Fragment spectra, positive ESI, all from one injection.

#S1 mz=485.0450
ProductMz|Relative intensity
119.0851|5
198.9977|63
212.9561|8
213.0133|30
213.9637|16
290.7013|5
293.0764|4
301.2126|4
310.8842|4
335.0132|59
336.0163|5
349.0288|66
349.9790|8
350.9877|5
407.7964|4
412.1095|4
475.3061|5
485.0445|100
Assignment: By mass alone: 119.0851 C9H11+. Tentative formulas, best first: C17H19NaO13P+, score 0.26. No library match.

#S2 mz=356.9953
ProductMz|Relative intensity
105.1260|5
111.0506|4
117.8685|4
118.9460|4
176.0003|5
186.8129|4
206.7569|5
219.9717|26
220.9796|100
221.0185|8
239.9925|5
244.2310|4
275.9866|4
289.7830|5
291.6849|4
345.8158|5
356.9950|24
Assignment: Likely inorganic or metal-containing ion.

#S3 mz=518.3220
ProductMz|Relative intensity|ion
104.1076|51|C5H14NO+
146.9820|12|C2H5NaO4P+
184.0733|12|
223.1258|3|
299.9949|3|
313.2730|5|C19H37O3+
315.9903|3|
346.3876|3|
377.3530|3|
380.4640|3|
407.2070|3|
458.2342|10|
459.2470|44|C21H41NaO7P+ (C3H9N lost)
491.1526|4|
494.4492|3|
512.7265|3|
512.7399|3|
518.3203|100|C24H50NNaO7P+ precursor
Assignment: Tentatively the lipid LPC 16:0 (C24H50NO7P, [M+Na]+).

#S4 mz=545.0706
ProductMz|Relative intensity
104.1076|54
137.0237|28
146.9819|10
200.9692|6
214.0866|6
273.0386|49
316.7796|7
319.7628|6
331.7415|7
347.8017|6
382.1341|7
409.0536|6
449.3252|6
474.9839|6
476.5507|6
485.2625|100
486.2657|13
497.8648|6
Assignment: Best ion formula, uncertain: C28H17O12+. Some main peaks are unassigned, so the spectrum may be mixed.

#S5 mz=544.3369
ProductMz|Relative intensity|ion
104.1077|86|C5H14NO+
141.0533|6|
146.9821|19|C2H5NaO4P+
186.9613|6|
196.9403|7|
221.1801|5|
242.8617|5|
273.0390|8|
363.3018|5|
423.1011|6|
429.8355|6|
448.7986|6|
456.8639|6|
485.0800|7|
485.2631|99|C23H43NaO7P+ (C3H9N lost)
486.2660|11|
491.8745|6|
544.3363|100|C26H52NNaO7P+ precursor
Assignment: Best ion formula, uncertain: C26H52NNaO7P+. This spectrum alone may not be enough to confirm it.

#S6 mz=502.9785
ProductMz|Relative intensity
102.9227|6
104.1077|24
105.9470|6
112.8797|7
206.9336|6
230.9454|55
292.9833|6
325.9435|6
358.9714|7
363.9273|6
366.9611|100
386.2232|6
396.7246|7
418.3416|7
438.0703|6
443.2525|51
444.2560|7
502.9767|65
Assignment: Likely inorganic or metal-containing ion.

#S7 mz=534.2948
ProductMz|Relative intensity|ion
104.1077|99|C5H14NO+
475.2212|45|C21H41KO7P+ (C3H9N lost)
534.2944|100|C24H50KNO7P+ precursor
Assignment: Probably LPC 16:0, C24H50NO7P, as [M+K]+.

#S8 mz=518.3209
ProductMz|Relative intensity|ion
104.1077|47|C5H14NO+
146.9821|3|C2H5NaO4P+
184.0733|4|
313.2730|3|C19H37O3+
458.2350|7|
459.2472|35|C21H41NaO7P+ (C3H9N lost)
460.2505|3|
518.3204|100|C24H50NNaO7P+ precursor
Assignment: Probably LPC 16:0, C24H50NO7P, as [M+Na]+.

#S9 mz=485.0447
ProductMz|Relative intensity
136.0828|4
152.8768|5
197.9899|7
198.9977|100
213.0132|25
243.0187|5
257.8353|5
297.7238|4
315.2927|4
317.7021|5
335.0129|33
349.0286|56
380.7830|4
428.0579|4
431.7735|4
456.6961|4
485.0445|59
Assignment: Tentative formulas, best first: C17H19NaO13P+, score 0.46. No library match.

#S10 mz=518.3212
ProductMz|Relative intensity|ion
104.1077|62|C5H14NO+
105.1111|3|
146.9821|8|C2H5NaO4P+
184.0734|8|
458.2350|9|
459.2472|65|C21H41NaO7P+ (C3H9N lost)
460.2504|3|
518.3206|100|C24H50NNaO7P+ precursor
Assignment: Probably LPC 16:0, C24H50NO7P, as [M+Na]+.

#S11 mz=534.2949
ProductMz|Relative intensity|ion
104.1077|68|C5H14NO+
475.2211|36|C21H41KO7P+ (C3H9N lost)
476.2245|3|
534.2944|100|C24H50KNO7P+ precursor
Assignment: Probably LPC 16:0, C24H50NO7P, as [M+K]+.

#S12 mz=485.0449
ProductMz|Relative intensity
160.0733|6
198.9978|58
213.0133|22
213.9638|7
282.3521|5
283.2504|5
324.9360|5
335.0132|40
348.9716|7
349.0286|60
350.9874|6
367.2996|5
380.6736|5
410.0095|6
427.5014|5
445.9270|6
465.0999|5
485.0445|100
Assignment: Tentative formulas, best first: C17H19NaO13P+, score 0.13. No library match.

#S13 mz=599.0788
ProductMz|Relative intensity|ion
135.0893|6|
148.0970|6|
159.0054|49|C7H4NaO3+
173.0210|27|C8H6NaO3+
228.9604|6|
283.9793|7|
295.0207|23|C14H8NaO6+
297.8488|6|
309.0362|7|C15H10NaO6+
313.0313|10|C14H10NaO7+
327.0467|51|C15H12NaO7+
426.1687|7|
449.0467|9|C21H14NaO10+ (C8H6O3 lost)
452.7635|7|
463.0623|75|C22H16NaO10+ (C7H4O3 lost)
508.0735|7|
588.5555|6|
599.0781|100|C29H20NaO13+ precursor
Assignment: Best ion formula, uncertain: C29H20NaO13+.

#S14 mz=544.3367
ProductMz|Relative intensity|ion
104.1077|45|C5H14NO+
137.0237|3|C7H5O3+
177.9238|3|
193.0154|2|
203.1767|2|
273.0387|15|
295.7957|3|
333.0675|2|
339.2885|3|C21H39O3+
409.0545|3|
437.9482|3|
449.1294|2|
479.7767|2|
485.2628|41|C23H43NaO7P+ (C3H9N lost)
510.5624|2|
513.5016|3|
535.2799|3|
544.3359|100|C26H52NNaO7P+ precursor
Assignment: Probably LPC 18:1, C26H52NO7P, as [M+Na]+.

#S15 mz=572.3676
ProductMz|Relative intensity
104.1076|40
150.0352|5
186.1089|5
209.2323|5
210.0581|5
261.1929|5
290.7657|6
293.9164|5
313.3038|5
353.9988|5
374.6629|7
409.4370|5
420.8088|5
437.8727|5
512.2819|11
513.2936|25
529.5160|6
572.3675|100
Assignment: Best ion formula, uncertain: C28H56NNaO7P+.

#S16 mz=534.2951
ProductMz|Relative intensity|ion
104.1077|51|C5H14NO+
163.8883|3|
176.1873|3|
205.2300|3|
230.2570|3|
235.2215|3|
305.3430|3|
335.3256|3|
353.0723|3|
368.8950|3|
454.6905|3|
457.3424|3|
467.1126|3|
467.3331|3|
474.2087|6|
475.2208|17|C21H41KO7P+ (C3H9N lost)
519.1106|3|
534.2941|100|C24H50KNO7P+ precursor
Assignment: Tentatively the lipid LPC 16:0 (C24H50NO7P, [M+K]+).

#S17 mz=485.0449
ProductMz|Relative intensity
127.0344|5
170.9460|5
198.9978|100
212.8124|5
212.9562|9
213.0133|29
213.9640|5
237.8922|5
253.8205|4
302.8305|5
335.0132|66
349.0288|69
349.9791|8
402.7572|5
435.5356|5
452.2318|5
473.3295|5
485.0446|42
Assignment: Tentative formulas, best first: C17H19NaO13P+, score 0.21. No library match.

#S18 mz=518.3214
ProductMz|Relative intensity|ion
104.1077|100|C5H14NO+
146.9822|12|C2H5NaO4P+
184.0735|6|
313.2733|11|C19H37O3+
458.2347|14|
459.2473|100|C21H41NaO7P+ (C3H9N lost)
518.3206|79|C24H50NNaO7P+ precursor
Assignment: Probably LPC 16:0, C24H50NO7P, as [M+Na]+.

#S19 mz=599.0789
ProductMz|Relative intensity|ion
104.1077|3|
155.1546|2|
156.2017|2|
159.0055|14|C7H4NaO3+
173.0211|8|C8H6NaO3+
295.0209|7|C14H8NaO6+
309.0365|3|C15H10NaO6+
313.0312|4|C14H10NaO7+
327.0467|19|C15H12NaO7+
360.0031|2|
364.9734|2|
433.1072|2|
449.0468|10|C21H14NaO10+ (C8H6O3 lost)
463.0623|35|C22H16NaO10+ (C7H4O3 lost)
465.3142|2|
491.1622|3|
552.9952|2|
599.0786|100|C29H20NaO13+ precursor
Assignment: Best ion formula, uncertain: C29H20NaO13+.

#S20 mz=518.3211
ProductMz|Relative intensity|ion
104.1077|86|C5H14NO+
146.9822|11|C2H5NaO4P+
184.0734|7|
313.2732|4|C19H37O3+
458.2348|12|
459.2472|84|C21H41NaO7P+ (C3H9N lost)
460.2503|7|
518.3206|100|C24H50NNaO7P+ precursor
Assignment: Probably LPC 16:0, C24H50NO7P, as [M+Na]+.

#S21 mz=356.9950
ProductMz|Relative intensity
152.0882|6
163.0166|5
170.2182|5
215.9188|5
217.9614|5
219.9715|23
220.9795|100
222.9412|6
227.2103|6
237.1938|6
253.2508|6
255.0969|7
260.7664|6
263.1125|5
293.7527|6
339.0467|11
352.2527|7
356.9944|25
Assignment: Likely inorganic or metal-containing ion.

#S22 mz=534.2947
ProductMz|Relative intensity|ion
104.1076|100|C5H14NO+
475.2210|43|C21H41KO7P+ (C3H9N lost)
534.2943|58|C24H50KNO7P+ precursor
Assignment: Probably LPC 16:0, C24H50NO7P, as [M+K]+.

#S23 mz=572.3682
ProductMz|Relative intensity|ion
104.1077|90|C5H14NO+
120.8798|8|
134.9736|7|
146.9821|14|C2H5NaO4P+
231.0731|7|
242.2580|7|
271.8495|8|
285.7568|7|
452.2559|8|
459.6781|7|
491.1950|7|
499.1571|7|
503.1043|7|
513.2938|100|C25H47NaO7P+ (C3H9N lost)
527.7167|7|
530.6783|7|
559.6208|7|
572.3674|59|C28H56NNaO7P+ precursor
Assignment: Tentatively the lipid LPC 20:1 or its isomer PC O-20:1 (C28H56NO7P, [M+Na]+).

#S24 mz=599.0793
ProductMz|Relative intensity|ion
100.9639|5|
159.0055|27|C7H4NaO3+
173.0210|29|C8H6NaO3+
241.0556|5|
249.8038|5|
268.7342|5|
295.0206|9|C14H8NaO6+
309.0361|10|C15H10NaO6+
313.0309|10|C14H10NaO7+
326.0388|8|C15H11NaO7+•
327.0466|36|C15H12NaO7+
449.0466|25|C21H14NaO10+ (C8H6O3 lost)
463.0623|58|C22H16NaO10+ (C7H4O3 lost)
491.1505|5|
558.5150|5|
563.0330|5|
579.5819|5|
599.0784|100|C29H20NaO13+ precursor
Assignment: Best ion formula, uncertain: C29H20NaO13+.

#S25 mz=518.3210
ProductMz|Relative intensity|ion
104.1076|87|C5H14NO+
146.9820|26|C2H5NaO4P+
184.0732|10|
313.2731|14|C19H37O3+
458.2348|12|
459.2469|89|C21H41NaO7P+ (C3H9N lost)
460.2509|9|
518.3204|100|C24H50NNaO7P+ precursor
Assignment: Probably LPC 16:0, C24H50NO7P, as [M+Na]+.

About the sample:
Species: Bathymodiolus puteoserpentis
Study design: On-tissue MALDI imaging MS/MS of cryosections from the deep-sea mussel Bathymodiolus puteoserpentis and its intracellular symbiotic bacteria. The assay supports annotation of host and symbiont metabolites within the metaFISH spatial metabolomics pipeline. No treatment groups are compared.
Method: AP-MALDI imaging, DHB matrix, positive mode
Project: MetaboLights MTBLS805 - GNPS Spatial metabolomics of in situ, host-microbe interactions (On-tissue MALDI imaging MS/MS assay)
Keywords: GNPS Metabolomics MetaboLights
